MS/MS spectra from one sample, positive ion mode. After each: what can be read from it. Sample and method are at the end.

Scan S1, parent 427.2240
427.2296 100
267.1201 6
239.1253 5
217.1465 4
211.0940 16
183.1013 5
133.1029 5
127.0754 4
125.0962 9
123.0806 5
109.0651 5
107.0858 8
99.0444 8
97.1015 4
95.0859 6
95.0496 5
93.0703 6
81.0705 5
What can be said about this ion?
By mass alone: 125.0962 C8H13O+, 123.0806 C8H11O+, 109.0651 C7H9O+, 107.0858 C8H11+, 99.0444 C5H7O2+, 95.0859 C7H11+, 95.0496 C6H7O+, 93.0703 C7H9+. Elutes at 3.8 min.

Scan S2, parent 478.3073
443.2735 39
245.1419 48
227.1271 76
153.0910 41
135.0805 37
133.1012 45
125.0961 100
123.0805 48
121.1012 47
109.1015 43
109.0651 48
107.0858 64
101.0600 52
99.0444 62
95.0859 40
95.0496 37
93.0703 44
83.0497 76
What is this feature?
Formula candidates: C27H45NO4P+ (score 0.88, explains 100%). If right, neutral C27H44NO4P, [M+H]+. Assuming C27H45NO4P+: assigned ions: 125.0961 C8H13O+, 123.0805 C8H11O+, 121.1012 C9H13+, 109.0651 C7H9O+, 107.0858 C8H11+, 83.0497 C5H7O+. Elutes at 3.9 min.

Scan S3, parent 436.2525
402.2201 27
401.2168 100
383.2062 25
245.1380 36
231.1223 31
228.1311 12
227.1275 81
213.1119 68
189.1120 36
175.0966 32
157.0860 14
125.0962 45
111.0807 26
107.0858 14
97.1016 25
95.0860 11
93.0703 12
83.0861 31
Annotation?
Main product ions: 401.2168 C20H33O8+, 245.1380 C12H21O5+, 227.1275 C12H19O4+, 213.1119 C11H17O4+, 189.1120 C9H17O4+, 125.0962 C8H13O+. Tentative composition C20H38NO9+. Elutes at 3.9 min.

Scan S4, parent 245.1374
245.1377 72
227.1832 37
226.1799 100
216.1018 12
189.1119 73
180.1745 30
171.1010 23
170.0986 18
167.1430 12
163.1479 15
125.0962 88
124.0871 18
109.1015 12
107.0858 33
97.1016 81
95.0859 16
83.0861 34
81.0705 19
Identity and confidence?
Fragments: 125.0962 C8H13O+, 97.1016 C7H13+. Tentative composition C12H21O5+. Elutes at 3.8 min.

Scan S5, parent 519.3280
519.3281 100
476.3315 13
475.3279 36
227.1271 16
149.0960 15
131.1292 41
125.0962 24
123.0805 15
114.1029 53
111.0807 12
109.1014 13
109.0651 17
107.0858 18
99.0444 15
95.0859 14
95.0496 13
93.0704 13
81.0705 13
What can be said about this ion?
By mass alone: 131.1292 C5H15N4+, 125.0962 C8H13O+, 123.0805 C8H11O+, 109.0651 C7H9O+, 107.0858 C8H11+, 99.0444 C5H7O2+, 95.0859 C7H11+, 93.0704 C7H9+. Elutes at 3.9 min.

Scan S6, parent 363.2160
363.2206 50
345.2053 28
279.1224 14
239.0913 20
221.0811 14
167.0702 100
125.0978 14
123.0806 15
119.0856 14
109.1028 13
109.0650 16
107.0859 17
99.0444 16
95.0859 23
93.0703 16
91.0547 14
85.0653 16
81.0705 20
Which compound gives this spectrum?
Tentative composition C19H32NaO5+. This ion alone may not settle the call. Elutes at 4.0 min.

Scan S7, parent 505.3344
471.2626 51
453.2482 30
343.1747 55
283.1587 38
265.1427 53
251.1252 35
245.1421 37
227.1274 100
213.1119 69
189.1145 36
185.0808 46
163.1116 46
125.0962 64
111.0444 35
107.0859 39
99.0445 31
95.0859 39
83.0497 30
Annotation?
By mass alone: 125.0962 C8H13O+, 111.0444 C6H7O2+, 107.0859 C8H11+, 99.0445 C5H7O2+, 95.0859 C7H11+, 83.0497 C5H7O+. Elutes at 3.9 min.

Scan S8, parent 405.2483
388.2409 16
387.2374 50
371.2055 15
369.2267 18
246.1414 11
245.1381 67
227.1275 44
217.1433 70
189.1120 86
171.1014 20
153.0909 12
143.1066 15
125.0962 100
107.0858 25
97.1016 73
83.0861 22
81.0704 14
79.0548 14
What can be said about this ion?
Fragments: 189.1120 C9H17O4+, 125.0962 C8H13O+, 97.1016 C7H13+. Tentative composition C20H37O8+. Elutes at 3.8 min.

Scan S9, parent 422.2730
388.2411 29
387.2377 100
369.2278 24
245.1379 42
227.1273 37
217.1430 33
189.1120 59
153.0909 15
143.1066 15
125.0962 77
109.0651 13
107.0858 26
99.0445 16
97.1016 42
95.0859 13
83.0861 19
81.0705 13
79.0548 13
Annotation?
Fragments: 387.2377 C20H35O7+, 245.1379 C12H21O5+, 189.1120 C9H17O4+, 125.0962 C8H13O+. Tentative composition C20H40NO8+. Elutes at 3.9 min.

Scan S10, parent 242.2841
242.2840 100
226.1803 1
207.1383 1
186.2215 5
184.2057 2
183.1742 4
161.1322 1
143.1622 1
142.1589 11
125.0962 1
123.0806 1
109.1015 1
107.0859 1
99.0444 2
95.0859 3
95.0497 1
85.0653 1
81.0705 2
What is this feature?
Main product ions: 186.2215 C12H28N+, 142.1589 C9H20N+. [M]+ of C16H36N, probably Tetrabutylammonium, CCCC[N+](CCCC)(CCCC)CCCC. Elutes at 3.9 min.

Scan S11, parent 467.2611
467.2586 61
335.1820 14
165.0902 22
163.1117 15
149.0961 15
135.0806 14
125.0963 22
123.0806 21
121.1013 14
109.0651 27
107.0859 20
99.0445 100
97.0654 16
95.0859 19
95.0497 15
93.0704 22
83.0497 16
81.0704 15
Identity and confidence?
Formula candidates: C23H40NaO8+ (score 0.13, explains 95%); C20H39N2O10+ (score 0.10, explains 95%). By mass alone: 125.0963 C8H13O+, 123.0806 C8H11O+, 109.0651 C7H9O+, 107.0859 C8H11+, 99.0445 C5H7O2+, 97.0654 C6H9O+, 95.0859 C7H11+, 93.0704 C7H9+. Elutes at 3.9 min.

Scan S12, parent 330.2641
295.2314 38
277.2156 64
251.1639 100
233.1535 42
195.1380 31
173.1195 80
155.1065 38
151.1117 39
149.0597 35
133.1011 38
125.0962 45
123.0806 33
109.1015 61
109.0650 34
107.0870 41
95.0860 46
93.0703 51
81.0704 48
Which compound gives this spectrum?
Composition C18H36NO4+; not identified further. Elutes at 3.8 min.

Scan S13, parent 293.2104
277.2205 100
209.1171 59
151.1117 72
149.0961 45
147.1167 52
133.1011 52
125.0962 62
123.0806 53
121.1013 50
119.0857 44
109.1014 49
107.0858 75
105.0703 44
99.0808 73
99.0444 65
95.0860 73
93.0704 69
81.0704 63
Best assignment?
Composition C18H29O3+; not identified further. Likely class: Fatty Acyls. Elutes at 3.8 min.

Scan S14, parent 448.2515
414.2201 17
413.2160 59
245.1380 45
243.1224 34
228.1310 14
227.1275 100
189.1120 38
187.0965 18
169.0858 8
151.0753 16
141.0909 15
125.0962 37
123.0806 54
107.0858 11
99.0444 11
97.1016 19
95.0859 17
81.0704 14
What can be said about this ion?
Tentative composition C21H38NO9+. Elutes at 3.8 min.

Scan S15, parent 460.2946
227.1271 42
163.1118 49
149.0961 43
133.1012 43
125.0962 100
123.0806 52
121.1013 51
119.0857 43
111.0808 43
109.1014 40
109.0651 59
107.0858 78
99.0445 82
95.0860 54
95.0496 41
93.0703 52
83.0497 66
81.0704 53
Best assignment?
Formula candidates: C29H38N3O2+ (score 0.42, explains 91%). By mass alone: 125.0962 C8H13O+, 109.0651 C7H9O+, 107.0858 C8H11+, 99.0445 C5H7O2+, 95.0860 C7H11+, 93.0703 C7H9+, 83.0497 C5H7O+, 81.0704 C6H9+. Elutes at 3.9 min.

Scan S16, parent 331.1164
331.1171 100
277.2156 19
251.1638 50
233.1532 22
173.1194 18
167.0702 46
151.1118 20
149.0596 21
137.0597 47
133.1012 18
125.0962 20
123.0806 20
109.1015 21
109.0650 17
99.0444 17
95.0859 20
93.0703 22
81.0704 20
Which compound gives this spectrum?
Tentative composition C18H19O6+. This scan alone may not settle the call. Elutes at 3.8 min.

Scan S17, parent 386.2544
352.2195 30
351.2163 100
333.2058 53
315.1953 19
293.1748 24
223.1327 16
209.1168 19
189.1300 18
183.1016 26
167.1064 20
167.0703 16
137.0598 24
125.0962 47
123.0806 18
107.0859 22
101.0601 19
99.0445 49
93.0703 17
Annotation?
Ion C20H36NO6+, likely [M+NH4]+ of C20H32O6; structure open. This scan alone may not settle the call. Elutes at 3.7 min.

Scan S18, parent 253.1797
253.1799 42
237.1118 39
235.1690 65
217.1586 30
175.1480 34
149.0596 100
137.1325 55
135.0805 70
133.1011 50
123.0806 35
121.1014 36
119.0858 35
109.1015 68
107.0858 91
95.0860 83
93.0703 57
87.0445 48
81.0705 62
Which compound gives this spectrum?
Main product ions: 107.0858 C8H11+, 95.0860 C7H11+. Ion C15H25O3+, likely [M+H]+ of C15H24O3; structure open. Elutes at 4.0 min.

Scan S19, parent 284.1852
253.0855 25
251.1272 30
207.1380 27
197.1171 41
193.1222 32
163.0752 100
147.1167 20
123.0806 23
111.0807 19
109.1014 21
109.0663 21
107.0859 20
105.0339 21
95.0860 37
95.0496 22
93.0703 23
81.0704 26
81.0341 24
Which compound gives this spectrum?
Tentative composition C15H26NO4+. Elutes at 3.8 min.
Possible structures for C15H22O4 [M+NH4]+ (probability): 4,8-Dihydroxyeudesm-7(11)-en-12,8-olide, CC1=C2CC3C(C)(O)CCCC3(C)CC2(O)OC1=O (21%); none of these (79%)

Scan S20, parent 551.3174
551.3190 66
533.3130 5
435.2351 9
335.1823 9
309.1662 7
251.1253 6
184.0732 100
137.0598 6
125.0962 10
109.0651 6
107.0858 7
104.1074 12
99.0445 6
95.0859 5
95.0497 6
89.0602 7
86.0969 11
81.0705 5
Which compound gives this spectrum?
By mass alone: 125.0962 C8H13O+, 109.0651 C7H9O+, 107.0858 C8H11+, 104.1074 C5H14NO+, 99.0445 C5H7O2+, 95.0497 C6H7O+, 89.0602 C4H9O2+, 86.0969 C5H12N+. Elutes at 3.9 min.

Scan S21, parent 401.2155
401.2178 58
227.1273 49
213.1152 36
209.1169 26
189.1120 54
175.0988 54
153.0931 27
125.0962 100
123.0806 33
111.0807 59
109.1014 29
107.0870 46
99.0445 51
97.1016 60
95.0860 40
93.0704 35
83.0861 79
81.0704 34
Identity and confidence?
Tentatively (AA-BD)2 cylic, O=C1CCCCC(=O)OCCCCOC(=O)CCCCC(=O)OCCCCO1 or a related isomer (C20H32O8, [M+H]+). This scan alone may not settle the call. Elutes at 3.9 min.
Possible structures (probability): (AA-BD)2 cylic, O=C1CCCCC(=O)OCCCCOC(=O)CCCCC(=O)OCCCCO1 as [M+H]+ (40%); (AA-BD)2 linear, O=C(O)CCCCC(=O)OCCCCOC(=O)CCCCC(=O)OCCCCO as [M+H-H2O]+ (3%); none of these (57%)

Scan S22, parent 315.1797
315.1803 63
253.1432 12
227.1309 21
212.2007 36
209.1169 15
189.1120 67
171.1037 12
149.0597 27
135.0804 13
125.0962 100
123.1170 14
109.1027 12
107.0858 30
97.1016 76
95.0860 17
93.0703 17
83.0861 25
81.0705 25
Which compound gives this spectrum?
Ion C16H27O6+, likely [M+H]+ of C16H26O6; structure open. This scan alone may not settle the call. Elutes at 3.9 min.

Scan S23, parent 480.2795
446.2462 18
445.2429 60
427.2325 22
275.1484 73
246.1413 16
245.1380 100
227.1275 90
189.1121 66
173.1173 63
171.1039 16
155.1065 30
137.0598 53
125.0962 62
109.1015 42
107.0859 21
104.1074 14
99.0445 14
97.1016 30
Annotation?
Main product ions: 275.1484 C13H23O6+, 245.1380 C12H21O5+, 227.1275 C12H19O4+, 189.1121 C9H17O4+. Tentative composition C22H42NO10+. Elutes at 3.7 min.

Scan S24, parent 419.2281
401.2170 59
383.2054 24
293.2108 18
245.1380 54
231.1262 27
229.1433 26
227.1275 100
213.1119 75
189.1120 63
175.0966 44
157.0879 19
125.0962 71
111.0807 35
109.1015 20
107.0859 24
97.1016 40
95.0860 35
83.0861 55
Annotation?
Fragments: 401.2170 C20H33O8+, 227.1275 C12H19O4+, 213.1119 C11H17O4+, 189.1120 C9H17O4+, 125.0962 C8H13O+, 83.0861 C6H11+. Tentative composition C20H35O9+. Elutes at 3.9 min.

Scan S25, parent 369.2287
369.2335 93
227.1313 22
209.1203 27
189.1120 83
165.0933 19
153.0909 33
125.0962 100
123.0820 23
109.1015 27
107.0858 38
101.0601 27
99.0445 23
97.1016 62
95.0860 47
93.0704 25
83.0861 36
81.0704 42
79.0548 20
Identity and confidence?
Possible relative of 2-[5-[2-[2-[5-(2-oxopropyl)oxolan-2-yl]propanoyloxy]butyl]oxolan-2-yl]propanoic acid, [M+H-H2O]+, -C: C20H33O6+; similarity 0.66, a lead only. Formula candidates: C20H33O6+ (score 0.16, explains 83%). By mass alone: 125.0962 C8H13O+, 109.1015 C8H13+, 107.0858 C8H11+, 101.0601 C5H9O2+, 97.1016 C7H13+, 95.0860 C7H11+, 83.0861 C6H11+, 81.0704 C6H9+. Elutes at 3.8 min.

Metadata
Listed for the study as a whole: Homo sapiens, environmental samples
Mass spectrometer: Orbitrap (Q-Exactive)
Preparation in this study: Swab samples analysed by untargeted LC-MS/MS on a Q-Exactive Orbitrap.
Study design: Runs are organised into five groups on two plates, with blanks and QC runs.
This injection: material: swab
